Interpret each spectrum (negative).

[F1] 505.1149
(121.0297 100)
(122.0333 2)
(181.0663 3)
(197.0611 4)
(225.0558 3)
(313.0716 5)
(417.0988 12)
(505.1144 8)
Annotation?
Ion formula probably C27H21O10-. Energy setting: 27.5.
Annotated peaks: 121.0297 C7H5O2- | 313.0716 C17H13O6- | 417.0988 C24H17O7- (C3H4O3 lost) | 505.1144 precursor

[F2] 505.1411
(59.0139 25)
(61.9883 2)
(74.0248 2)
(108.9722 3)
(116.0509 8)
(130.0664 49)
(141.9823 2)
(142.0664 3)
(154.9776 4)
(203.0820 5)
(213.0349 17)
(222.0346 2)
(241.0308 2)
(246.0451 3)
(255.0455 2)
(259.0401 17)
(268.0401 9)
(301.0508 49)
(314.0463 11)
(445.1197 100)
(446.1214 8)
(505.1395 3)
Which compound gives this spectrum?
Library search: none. Formula: undetermined. Mass differences fit C2H4O2 to 445.1197. Small ions: 130.0664 C9H8N-, 116.0509 C8H6N-, 59.0139 C2H3O2-. Energy setting: 27.5.

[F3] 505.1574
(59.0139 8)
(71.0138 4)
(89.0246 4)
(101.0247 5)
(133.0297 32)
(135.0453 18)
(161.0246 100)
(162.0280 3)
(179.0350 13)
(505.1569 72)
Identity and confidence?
[M-H]- of C21H30O14; a weak lead is hebitol II, O=C(C=Cc1ccc(O)c(O)c1)OCC1OC(OCC(O)C(O)C(O)C(O)CO)C(O)C(O)C1O or something close to it. Class: Fatty Acyls. Energy setting: 27.5.
Candidates for C21H30O14 [M-H]-, with the chance of each: hebitol II, O=C(C=Cc1ccc(O)c(O)c1)OCC1OC(OCC(O)C(O)C(O)C(O)CO)C(O)C(O)C1O 39% | not listed 61%
Annotated peaks: 59.0139 C2H3O2- | 71.0138 C3H3O2- | 89.0246 C3H5O3- | 101.0247 C4H5O3- | 133.0297 C8H5O2- | 135.0453 C8H7O2- | 161.0246 C9H5O3- | 179.0350 C9H7O4- | 505.1569 precursor

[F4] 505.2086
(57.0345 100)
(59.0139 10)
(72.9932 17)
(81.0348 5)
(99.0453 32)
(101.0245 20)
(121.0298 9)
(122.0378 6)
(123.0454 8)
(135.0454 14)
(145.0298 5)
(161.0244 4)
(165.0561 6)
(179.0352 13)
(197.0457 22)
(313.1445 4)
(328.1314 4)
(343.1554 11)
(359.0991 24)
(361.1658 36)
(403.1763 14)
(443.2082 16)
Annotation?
Ion formula probably C26H33O10-. Energy setting: 27.5.
Annotated peaks: 57.0345 C3H5O- | 59.0139 C2H3O2- | 72.9932 C2HO3- | 81.0348 C5H5O- | 99.0453 C5H7O2- | 101.0245 C4H5O3- | 121.0298 C7H5O2- | 123.0454 C7H7O2- | 135.0454 C8H7O2- | 145.0298 C9H5O2- | 161.0244 C9H5O3- | 165.0561 C9H9O3- | 179.0352 C9H7O4- | 197.0457 C9H9O5- | 313.1445 C19H21O4- | 343.1554 C20H23O5- | 359.0991 C15H19O10- | 361.1658 C20H25O6- | 403.1763 C22H27O7- | 443.2082 C25H31O7- (CH2O3 lost)

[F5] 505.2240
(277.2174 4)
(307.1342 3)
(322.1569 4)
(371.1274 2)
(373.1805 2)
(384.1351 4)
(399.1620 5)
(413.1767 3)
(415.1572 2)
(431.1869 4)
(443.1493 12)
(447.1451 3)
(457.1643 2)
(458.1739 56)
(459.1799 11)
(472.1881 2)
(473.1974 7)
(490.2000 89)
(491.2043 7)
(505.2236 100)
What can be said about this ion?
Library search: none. Ranked ion formulas (unconfirmed): C30H33O7- (74% of fragment height). Energy setting: 27.5.

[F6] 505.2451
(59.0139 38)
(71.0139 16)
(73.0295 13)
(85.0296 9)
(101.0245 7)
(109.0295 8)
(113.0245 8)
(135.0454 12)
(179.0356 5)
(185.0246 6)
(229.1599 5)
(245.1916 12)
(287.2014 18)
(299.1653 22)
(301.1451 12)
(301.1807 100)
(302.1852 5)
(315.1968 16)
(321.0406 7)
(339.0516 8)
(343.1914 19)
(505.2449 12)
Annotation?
Ion formula probably C27H37O9-. Energy setting: 27.5.
Annotated peaks: 59.0139 C2H3O2- | 71.0139 C3H3O2- | 73.0295 C3H5O2- | 85.0296 C4H5O2- | 101.0245 C4H5O3- | 109.0295 C6H5O2- | 113.0245 C5H5O3- | 135.0454 C8H7O2- | 179.0356 C9H7O4- | 229.1599 C16H21O- | 245.1916 C17H25O- | 287.2014 C19H27O2- | 299.1653 C19H23O3- | 301.1451 C18H21O4- | 301.1807 C19H25O3- | 315.1968 C20H27O3- | 343.1914 C21H27O4- | 505.2449 precursor

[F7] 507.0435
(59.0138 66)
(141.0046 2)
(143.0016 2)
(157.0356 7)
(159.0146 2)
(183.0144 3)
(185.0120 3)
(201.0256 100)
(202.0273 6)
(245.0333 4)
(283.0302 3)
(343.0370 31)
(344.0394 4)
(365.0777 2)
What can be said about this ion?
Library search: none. Formula: undetermined. Small ions: 59.0138 C2H3O2-. Energy setting: 27.5.

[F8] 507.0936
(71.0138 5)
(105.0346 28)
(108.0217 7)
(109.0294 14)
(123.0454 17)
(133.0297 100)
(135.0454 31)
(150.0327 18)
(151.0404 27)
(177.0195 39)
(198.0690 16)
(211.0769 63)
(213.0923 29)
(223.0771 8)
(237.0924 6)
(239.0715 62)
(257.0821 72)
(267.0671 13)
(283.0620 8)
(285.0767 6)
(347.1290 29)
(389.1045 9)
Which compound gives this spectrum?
Ion formula probably C26H19O11-. Energy setting: 27.5.
Annotated peaks: 71.0138 C3H3O2- | 105.0346 C7H5O- | 109.0294 C6H5O2- | 123.0454 C7H7O2- | 133.0297 C8H5O2- | 135.0454 C8H7O2- | 150.0327 C8H6O3-• | 151.0404 C8H7O3- | 177.0195 C9H5O4- | 198.0690 C13H10O2-• | 211.0769 C14H11O2- | 213.0923 C14H13O2- | 223.0771 C15H11O2- | 237.0924 C16H13O2- | 239.0715 C15H11O3- | 257.0821 C15H13O4- | 267.0671 C16H11O4- | 283.0620 C16H11O5- | 285.0767 C16H13O5- | 389.1045 C23H17O6-

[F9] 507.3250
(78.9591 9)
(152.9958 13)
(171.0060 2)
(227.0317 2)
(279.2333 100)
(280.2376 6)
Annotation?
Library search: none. Ranked ion formulas (unconfirmed): C29H48O5P- (58% of fragment height). Energy setting: 27.5.

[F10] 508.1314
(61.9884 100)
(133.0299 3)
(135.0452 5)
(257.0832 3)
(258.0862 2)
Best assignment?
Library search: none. Formula: undetermined. Energy setting: 27.5.

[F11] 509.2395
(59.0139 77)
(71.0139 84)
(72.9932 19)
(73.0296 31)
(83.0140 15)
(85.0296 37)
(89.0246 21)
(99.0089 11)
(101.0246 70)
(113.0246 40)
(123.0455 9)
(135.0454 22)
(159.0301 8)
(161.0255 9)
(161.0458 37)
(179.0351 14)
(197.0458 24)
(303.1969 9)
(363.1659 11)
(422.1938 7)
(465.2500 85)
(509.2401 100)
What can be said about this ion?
Ion formula probably C26H37O10-. Energy setting: 27.5.
Annotated peaks: 59.0139 C2H3O2- | 71.0139 C3H3O2- | 72.9932 C2HO3- | 73.0296 C3H5O2- | 83.0140 C4H3O2- | 85.0296 C4H5O2- | 89.0246 C3H5O3- | 99.0089 C4H3O3- | 101.0246 C4H5O3- | 113.0246 C5H5O3- | 123.0455 C7H7O2- | 135.0454 C8H7O2- | 159.0301 C6H7O5- | 161.0255 C9H5O3- | 161.0458 C6H9O5- | 179.0351 C9H7O4- | 197.0458 C9H9O5- | 303.1969 C19H27O3- | 363.1659 C16H27O9- | 465.2500 C25H37O8- (CO2 lost) | 509.2401 precursor

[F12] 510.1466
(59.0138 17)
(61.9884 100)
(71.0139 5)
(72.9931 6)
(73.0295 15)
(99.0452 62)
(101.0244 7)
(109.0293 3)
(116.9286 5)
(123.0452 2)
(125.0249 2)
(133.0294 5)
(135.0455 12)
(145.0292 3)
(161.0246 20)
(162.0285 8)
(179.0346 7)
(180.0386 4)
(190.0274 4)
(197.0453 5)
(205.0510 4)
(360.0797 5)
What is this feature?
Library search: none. Formula: undetermined. Small ions: 101.0244 C4H5O3-, 99.0452 C5H7O2-, 73.0295 C3H5O2-, 72.9931 C2HO3-, 59.0138 C2H3O2-. Energy setting: 27.5.

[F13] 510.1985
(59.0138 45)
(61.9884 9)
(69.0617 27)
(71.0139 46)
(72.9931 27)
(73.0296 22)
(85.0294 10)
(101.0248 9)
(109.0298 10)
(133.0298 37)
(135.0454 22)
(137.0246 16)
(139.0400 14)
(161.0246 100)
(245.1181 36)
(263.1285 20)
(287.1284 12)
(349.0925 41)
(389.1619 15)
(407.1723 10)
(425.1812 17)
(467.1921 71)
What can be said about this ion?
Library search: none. Ranked ion formulas (unconfirmed): C24H32NO11- (95% of fragment height). Top candidate: [M-H]- of C24H33NO11. If C24H32NO11-: fragments: 467.1921 C23H31O10-, 425.1812 C21H29O9-, 407.1723 C21H27O8-, 389.1619 C21H25O7-, 349.0925 C17H17O8-, 287.1284 C17H19O4-, 263.1285 C15H19O4-, 245.1181 C15H17O3-, 161.0246 C9H5O3-, 139.0400 C7H7O3-, 137.0246 C7H5O3-, 135.0454 C8H7O2-, 133.0298 C8H5O2-, 109.0298 C6H5O2-, 101.0248 C4H5O3-, 85.0294 C4H5O2-, 73.0296 C3H5O2-, 72.9931 C2HO3-, 71.0139 C3H3O2-, 59.0138 C2H3O2-. Energy setting: 27.5.

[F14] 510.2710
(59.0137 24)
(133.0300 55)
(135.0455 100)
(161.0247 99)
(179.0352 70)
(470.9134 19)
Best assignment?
Ion formula probably C26H40NO9-. Energy setting: 27.5.
Annotated peaks: 59.0137 C2H3O2- | 133.0300 C8H5O2- | 135.0455 C8H7O2- | 161.0247 C9H5O3- | 179.0352 C9H7O4-

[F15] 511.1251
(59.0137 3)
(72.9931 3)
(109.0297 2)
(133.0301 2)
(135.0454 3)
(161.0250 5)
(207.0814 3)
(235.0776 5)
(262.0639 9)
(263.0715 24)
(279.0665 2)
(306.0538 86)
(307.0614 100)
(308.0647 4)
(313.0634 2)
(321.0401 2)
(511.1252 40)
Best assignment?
Likely formula C26H24O11 ([M-H]-, ion C26H23O11-). Energy setting: 27.5.
Annotated peaks: 161.0250 C9H5O3- | 235.0776 C16H11O2- | 263.0715 C17H11O3- | 306.0538 C18H10O5-• | 307.0614 C18H11O5- | 511.1252 precursor

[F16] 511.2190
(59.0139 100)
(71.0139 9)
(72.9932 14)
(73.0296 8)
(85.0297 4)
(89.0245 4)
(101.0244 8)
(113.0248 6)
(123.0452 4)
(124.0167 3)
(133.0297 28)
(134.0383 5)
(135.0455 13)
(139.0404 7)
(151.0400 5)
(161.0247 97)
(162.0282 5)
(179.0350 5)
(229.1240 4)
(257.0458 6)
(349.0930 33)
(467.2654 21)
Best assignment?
Ion formula probably C25H35O11-. Energy setting: 27.5.
Annotated peaks: 59.0139 C2H3O2- | 71.0139 C3H3O2- | 72.9932 C2HO3- | 73.0296 C3H5O2- | 85.0297 C4H5O2- | 101.0244 C4H5O3- | 113.0248 C5H5O3- | 123.0452 C7H7O2- | 133.0297 C8H5O2- | 135.0455 C8H7O2- | 139.0404 C7H7O3- | 151.0400 C8H7O3- | 161.0247 C9H5O3- | 179.0350 C9H7O4- | 229.1240 C15H17O2- | 257.0458 C14H9O5- | 349.0930 C17H17O8-

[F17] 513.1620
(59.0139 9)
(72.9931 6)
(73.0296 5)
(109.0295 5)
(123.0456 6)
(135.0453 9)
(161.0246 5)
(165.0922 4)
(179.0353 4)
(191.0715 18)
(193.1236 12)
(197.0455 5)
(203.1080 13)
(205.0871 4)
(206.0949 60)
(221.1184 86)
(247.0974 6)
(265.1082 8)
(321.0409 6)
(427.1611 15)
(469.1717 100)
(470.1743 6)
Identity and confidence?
Ion formula probably C23H29O13-. Energy setting: 27.5.
Annotated peaks: 59.0139 C2H3O2- | 72.9931 C2HO3- | 73.0296 C3H5O2- | 109.0295 C6H5O2- | 123.0456 C7H7O2- | 135.0453 C8H7O2- | 161.0246 C9H5O3- | 191.0715 C11H11O3- | 193.1236 C12H17O2- | 197.0455 C9H9O5- | 203.1080 C13H15O2- | 205.0871 C12H13O3- | 206.0949 C12H14O3-• | 221.1184 C13H17O3- | 247.0974 C14H15O4- | 265.1082 C14H17O5- | 427.1611 C20H27O10- (C3H2O3 lost) | 469.1717 C22H29O11- (CO2 lost)

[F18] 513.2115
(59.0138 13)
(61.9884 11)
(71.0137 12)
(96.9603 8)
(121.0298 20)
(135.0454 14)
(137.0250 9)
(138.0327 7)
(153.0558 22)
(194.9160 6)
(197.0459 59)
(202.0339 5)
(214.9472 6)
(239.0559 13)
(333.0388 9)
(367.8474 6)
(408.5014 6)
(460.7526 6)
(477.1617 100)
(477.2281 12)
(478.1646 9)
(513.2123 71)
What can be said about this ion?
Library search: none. Formula: undetermined. Small ions: 153.0558 C8H9O3-, 71.0137 C3H3O2-, 59.0138 C2H3O2-. Energy setting: 27.5.

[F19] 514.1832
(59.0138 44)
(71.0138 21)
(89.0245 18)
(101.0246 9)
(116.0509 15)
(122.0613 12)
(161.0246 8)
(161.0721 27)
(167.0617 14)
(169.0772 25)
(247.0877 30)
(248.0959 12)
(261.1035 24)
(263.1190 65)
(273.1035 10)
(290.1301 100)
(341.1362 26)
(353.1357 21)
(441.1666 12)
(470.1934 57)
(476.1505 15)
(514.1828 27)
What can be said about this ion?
Ion formula probably C25H28N3O9-. Energy setting: 27.5.
Candidates for C25H29N3O9 [M-H]-, with the chance of each: CN(C)C(=O)Cc1c(-c2ccc(COC3OC(CO)C(O)C(O)C3O)cc2)nc2ccc(C(=O)O)cn12 (in silico) 13% | not listed 87%
Annotated peaks: 59.0138 C2H3O2- | 71.0138 C3H3O2- | 89.0245 C3H5O3- | 101.0246 C4H5O3- | 116.0509 C8H6N- | 122.0613 C7H8NO- | 161.0246 C9H5O3- | 161.0721 C9H9N2O- | 167.0617 C11H7N2- | 169.0772 C11H9N2- | 247.0877 C16H11N2O- | 248.0959 C16H12N2O-• | 261.1035 C17H13N2O- | 263.1190 C17H15N2O- | 273.1035 C18H13N2O- | 290.1301 C18H16N3O- | 341.1362 C15H21N2O7- | 353.1357 C16H21N2O7- | 441.1666 C23H25N2O7- (C2H3NO2 lost) | 470.1934 C24H28N3O7- (CO2 lost) | 514.1828 precursor

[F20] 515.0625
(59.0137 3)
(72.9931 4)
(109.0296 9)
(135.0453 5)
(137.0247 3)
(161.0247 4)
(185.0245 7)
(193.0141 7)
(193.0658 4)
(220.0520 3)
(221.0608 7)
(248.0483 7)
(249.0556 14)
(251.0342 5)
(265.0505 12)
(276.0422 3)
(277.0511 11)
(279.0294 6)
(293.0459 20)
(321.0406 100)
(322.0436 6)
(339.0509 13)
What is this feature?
Ion formula probably C27H15O11-. Energy setting: 27.5.
Annotated peaks: 161.0247 C9H5O3- | 193.0141 C9H5O5- | 221.0608 C15H9O2- | 249.0556 C16H9O3- | 265.0505 C16H9O4- | 277.0511 C17H9O4- | 293.0459 C17H9O5-

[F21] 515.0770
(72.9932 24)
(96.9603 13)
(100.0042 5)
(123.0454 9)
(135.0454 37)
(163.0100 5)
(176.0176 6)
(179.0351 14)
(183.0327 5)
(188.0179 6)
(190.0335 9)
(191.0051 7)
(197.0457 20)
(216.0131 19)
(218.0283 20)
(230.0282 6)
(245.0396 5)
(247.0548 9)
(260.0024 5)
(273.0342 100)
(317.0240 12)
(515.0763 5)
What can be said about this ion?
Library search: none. Formula: undetermined. Small ions: 123.0454 C7H7O2-, 72.9932 C2HO3-. Energy setting: 27.5.

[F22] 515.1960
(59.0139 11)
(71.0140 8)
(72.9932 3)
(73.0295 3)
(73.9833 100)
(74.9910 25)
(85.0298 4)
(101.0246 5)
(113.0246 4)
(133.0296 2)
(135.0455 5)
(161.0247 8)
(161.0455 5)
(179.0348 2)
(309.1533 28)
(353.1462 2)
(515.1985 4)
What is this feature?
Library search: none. Ranked ion formulas (unconfirmed): C24H35O10S- (98% of fragment height). Top candidate: [M-H]- of C24H36O10S. If C24H35O10S-: main product ions: 309.1533 C17H25O3S-, 161.0455 C6H9O5-, 161.0247 C9H5O3-, 135.0455 C8H7O2-, 113.0246 C5H5O3-, 101.0246 C4H5O3-, 74.9910 C2H3OS-, 71.0140 C3H3O2-, 59.0139 C2H3O2-. Energy setting: 27.5.
